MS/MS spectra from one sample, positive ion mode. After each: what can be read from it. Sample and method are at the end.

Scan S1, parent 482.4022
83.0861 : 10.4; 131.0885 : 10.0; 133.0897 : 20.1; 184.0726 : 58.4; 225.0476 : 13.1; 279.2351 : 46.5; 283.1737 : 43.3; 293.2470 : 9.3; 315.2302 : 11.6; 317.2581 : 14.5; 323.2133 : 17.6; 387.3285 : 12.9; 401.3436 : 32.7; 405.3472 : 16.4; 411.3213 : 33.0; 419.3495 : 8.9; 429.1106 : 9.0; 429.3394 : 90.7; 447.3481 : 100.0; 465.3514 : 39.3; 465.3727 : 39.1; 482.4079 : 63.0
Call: Fragments with one fitting formula: 83.0861 C6H11+. Formula: undetermined. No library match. RT = 1.1 min

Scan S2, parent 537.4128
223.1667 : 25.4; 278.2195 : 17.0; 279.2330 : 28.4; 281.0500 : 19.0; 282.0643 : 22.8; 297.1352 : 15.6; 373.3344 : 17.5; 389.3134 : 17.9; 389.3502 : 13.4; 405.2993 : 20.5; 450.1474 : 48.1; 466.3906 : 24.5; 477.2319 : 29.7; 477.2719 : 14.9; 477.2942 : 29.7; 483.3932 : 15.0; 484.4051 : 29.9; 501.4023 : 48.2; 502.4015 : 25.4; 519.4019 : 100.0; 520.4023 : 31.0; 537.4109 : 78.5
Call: Tentative composition C32H57O6+. RT = 1.1 min

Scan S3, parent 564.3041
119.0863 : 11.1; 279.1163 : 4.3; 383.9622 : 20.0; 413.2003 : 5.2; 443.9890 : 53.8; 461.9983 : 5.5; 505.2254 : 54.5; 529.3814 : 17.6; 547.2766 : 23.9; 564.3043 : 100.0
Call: The ion is C28H48NNaO7P+. This ion alone may not settle the call. RT = 1.1 min

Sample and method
Organism or sample type: Homo sapiens
Study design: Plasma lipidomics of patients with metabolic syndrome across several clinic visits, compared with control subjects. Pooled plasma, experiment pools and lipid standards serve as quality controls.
Time: visit 3
Clinical group: metabolic syndrome
Material: plasma
Project: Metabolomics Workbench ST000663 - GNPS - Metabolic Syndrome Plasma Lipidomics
